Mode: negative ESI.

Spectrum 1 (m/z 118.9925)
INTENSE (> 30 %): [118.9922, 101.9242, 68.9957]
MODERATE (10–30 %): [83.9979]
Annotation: Tentatively Pentafluoroethane, FC(F)C(F)(F)F (C2HF5, [M-H]-). Elutes at 1.1 min. Energy setting: 57.

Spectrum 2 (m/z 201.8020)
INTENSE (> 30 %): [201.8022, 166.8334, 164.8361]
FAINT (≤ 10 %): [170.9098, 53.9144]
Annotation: Reads as inorganic or metal-containing ion. Confidence 0.65. Elutes at 1.2 min. Energy setting: 57.

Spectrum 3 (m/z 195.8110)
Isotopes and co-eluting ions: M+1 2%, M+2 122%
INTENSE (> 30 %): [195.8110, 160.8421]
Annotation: Reads as inorganic or metal-containing ion. A better scan would help confirm this. Confidence 0.78. Elutes at 1.1 min. Energy setting: 57.

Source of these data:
Source: Homo sapiens; Rickettsia parkeri
Instrument: Thermo Q Exactive HF hybrid Orbitrap
Preparation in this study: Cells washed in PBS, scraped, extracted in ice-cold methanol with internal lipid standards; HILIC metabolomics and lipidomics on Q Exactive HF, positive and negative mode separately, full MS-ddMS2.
Run details: treatment: Rickettsia parkeri infection; strain: A549; time: 4 days; material: A549 cells; genotype: Rickettsia parkeri & human
Project: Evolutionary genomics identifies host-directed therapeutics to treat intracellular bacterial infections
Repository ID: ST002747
